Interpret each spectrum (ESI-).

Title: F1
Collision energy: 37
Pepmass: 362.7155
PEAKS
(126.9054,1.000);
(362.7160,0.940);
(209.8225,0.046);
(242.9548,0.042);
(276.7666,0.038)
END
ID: Likely inorganic or metal-containing ion. (p = 0.65). Eluted at 8.7 min.

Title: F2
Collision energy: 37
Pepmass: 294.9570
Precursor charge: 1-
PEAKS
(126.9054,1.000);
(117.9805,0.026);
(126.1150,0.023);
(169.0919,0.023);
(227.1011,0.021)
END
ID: Likely inorganic or metal-containing ion. (p = 0.65). Eluted at 8.7 min.

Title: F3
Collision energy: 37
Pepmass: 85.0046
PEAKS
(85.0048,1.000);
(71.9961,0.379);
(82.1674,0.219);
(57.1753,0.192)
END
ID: Ion formula C2HN2O2-; adduct and structure open. A better scan would help confirm this. Eluted at 8.7 min.

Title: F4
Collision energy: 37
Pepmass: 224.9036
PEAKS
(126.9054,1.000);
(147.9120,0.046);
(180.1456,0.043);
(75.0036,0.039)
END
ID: Likely inorganic or metal-containing ion. (p = 0.65). Eluted at 8.7 min.

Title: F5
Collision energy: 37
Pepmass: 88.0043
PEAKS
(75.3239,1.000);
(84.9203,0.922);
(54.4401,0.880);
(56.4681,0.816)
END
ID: Ion formula probably C2H2NO3-. A better scan would help confirm this. Much of the strong signal is not assigned to this ion. Eluted at 8.7 min.

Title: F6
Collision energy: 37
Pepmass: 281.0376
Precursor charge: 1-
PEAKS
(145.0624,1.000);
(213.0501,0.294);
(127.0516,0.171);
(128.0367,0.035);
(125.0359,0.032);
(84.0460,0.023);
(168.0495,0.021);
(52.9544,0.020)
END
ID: Candidate ion formulas, none certain: C8H14N2O5PS- (score 0.16, explains 68%). Eluted at 8.8 min.

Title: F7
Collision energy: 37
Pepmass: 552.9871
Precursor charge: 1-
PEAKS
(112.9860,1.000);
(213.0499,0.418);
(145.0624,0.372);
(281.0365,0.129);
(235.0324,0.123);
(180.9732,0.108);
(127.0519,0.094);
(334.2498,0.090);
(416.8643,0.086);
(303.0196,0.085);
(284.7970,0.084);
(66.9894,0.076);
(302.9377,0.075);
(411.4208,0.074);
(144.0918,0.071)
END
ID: Unassigned. Eluted at 8.8 min.

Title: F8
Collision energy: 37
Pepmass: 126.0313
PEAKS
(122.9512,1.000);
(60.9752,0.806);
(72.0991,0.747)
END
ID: Ion formula probably C4H4N3O2-. Much of the strong signal is not assigned to this ion. The spectrum may be mixed. Eluted at 8.9 min.

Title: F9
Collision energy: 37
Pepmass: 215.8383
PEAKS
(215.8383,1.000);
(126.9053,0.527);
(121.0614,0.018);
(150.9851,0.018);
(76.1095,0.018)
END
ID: Likely inorganic or metal-containing ion. (p = 0.65). Eluted at 8.9 min.

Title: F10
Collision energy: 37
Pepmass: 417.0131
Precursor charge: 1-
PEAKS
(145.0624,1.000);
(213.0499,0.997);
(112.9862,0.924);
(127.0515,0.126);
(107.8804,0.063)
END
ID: Unknown. Eluted at 8.9 min.

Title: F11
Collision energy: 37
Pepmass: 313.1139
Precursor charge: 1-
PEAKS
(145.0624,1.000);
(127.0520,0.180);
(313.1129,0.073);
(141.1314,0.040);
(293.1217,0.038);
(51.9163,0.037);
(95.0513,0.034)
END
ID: Ion formula probably C12H17N4O6-. (p = 0.54). Eluted at 9.0 min.
Assigned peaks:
  m/z 127.0520 C5H7N2O2-
  m/z 145.0624 C5H9N2O3-
  m/z 313.1129 precursor

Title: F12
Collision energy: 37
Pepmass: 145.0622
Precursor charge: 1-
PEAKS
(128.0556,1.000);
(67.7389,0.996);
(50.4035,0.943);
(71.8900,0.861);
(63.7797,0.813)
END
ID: Ion formula C5H9N2O3-; adduct and structure open. A better scan would help confirm this. Much of the strong signal is not assigned to this ion. Eluted at 9.0 min.

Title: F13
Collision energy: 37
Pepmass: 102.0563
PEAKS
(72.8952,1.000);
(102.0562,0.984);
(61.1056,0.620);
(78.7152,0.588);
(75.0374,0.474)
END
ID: Ion formula C4H8NO2-; adduct and structure open. May be an in-source fragment. Much of the strong signal is not assigned to this ion. Eluted at 9.0 min.

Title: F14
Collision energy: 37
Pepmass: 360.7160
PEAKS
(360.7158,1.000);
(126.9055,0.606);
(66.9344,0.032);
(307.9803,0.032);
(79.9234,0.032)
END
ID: Likely inorganic or metal-containing ion. (p = 0.65). Eluted at 9.0 min.

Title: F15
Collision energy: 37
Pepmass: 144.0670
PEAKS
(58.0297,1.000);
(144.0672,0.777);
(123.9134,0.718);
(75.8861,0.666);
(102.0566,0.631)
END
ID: Tentatively 4-acetamidobutanoate, CC(=O)NCCCC(=O)O (C6H11NO3, [M-H]-). Class: Carboxylic acids and derivatives. (p = 0.51). Eluted at 9.0 min.
Assigned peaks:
  m/z 58.0297 C2H4NO- (C4H6O2 lost)
  m/z 102.0566 C4H8NO2- (C2H2O lost)
  m/z 144.0672 precursor
Structure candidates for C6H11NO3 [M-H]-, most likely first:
  0.51 4-acetamidobutanoate, CC(=O)NCCCC(=O)O
  0.07 2-acetamidobutanoic acid, CCC(NC(C)=O)C(=O)O
  0.42 other

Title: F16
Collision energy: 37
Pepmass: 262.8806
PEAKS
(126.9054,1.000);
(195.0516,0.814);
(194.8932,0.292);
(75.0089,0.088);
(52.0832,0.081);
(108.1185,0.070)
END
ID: Likely inorganic or metal-containing ion. (p = 0.80). Eluted at 9.1 min.

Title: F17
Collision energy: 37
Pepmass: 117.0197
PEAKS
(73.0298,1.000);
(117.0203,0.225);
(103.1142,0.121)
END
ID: Ion formula C4H5O4-; adduct and structure open. A better scan would help confirm this. (p = 0.98) The spectrum may be mixed. Eluted at 9.1 min.
Assigned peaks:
  m/z 73.0298 C3H5O2- (CO2 lost)
  m/z 117.0203 precursor

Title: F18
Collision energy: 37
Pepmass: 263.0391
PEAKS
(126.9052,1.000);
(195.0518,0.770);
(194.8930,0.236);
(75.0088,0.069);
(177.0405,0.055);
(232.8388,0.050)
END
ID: Ion formula C7H12NaO9-; adduct and structure open. Another ion of the same compound would help confirm this. Much of the strong signal is not assigned to this ion. The spectrum may be mixed. Eluted at 9.1 min.

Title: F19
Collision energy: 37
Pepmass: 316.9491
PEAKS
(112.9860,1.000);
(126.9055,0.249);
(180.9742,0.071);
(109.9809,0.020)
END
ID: Likely salt cluster ion: C5HO6F6Na2-. (p = 0.89). Eluted at 9.1 min.

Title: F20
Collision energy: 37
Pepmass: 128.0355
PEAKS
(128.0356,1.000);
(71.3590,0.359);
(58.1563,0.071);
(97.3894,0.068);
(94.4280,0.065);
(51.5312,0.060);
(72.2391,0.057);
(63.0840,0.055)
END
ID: Ion formula probably C5H6NO3-. A better scan would help confirm this. Eluted at 9.1 min.

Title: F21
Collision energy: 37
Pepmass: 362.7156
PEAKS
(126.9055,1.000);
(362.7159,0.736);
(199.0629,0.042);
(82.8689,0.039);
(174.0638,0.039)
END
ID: Likely inorganic or metal-containing ion. (p = 0.65). Eluted at 9.1 min.

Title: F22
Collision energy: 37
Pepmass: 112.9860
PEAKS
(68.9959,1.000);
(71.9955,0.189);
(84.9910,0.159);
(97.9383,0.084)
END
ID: Tentatively Trifluoroacetic acid, O=C(O)C(F)(F)F or a related isomer (C2HF3O2, [M-H]-). (p = 0.51). Eluted at 9.1 min.
Assigned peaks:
  m/z 68.9959 CF3- (CO2 lost)
  m/z 84.9910 CF3O- (CO lost)
Structure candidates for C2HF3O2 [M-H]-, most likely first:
  0.47 Trifluoroacetic acid, O=C(O)C(F)(F)F
  0.53 other

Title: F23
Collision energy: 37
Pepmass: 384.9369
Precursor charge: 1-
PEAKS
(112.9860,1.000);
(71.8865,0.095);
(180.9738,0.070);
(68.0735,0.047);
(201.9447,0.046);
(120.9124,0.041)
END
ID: Likely inorganic or metal-containing ion. (p = 0.65). Eluted at 9.1 min.

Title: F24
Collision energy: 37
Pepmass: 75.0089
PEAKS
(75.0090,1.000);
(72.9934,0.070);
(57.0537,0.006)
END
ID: Ion formula C2H3O3-; adduct and structure open. May be an in-source fragment. Eluted at 9.2 min.

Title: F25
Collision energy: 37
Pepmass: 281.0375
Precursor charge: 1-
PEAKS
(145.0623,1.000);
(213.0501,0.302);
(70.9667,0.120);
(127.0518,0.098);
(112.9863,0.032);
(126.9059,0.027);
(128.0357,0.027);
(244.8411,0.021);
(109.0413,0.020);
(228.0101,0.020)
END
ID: No annotation. Eluted at 9.2 min.

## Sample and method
Species: Mus musculus
MS platform: Thermo Q Exactive Plus Orbitrap
Study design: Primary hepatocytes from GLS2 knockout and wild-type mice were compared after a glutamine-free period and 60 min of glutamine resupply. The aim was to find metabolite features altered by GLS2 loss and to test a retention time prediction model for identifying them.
Sample metadata: treatment: 5 mM glutamine resupply after glutamine-free medium; genotype: wild type; material: primary hepatocytes; time: 60 min after glutamine; chromatography: Other; HILICpak VT50 2D column (150 mm x 2.0 mm, 5 µm particle size, Shodex, Japan)
Title: GLS2KO vs WT mouse hepatocytes
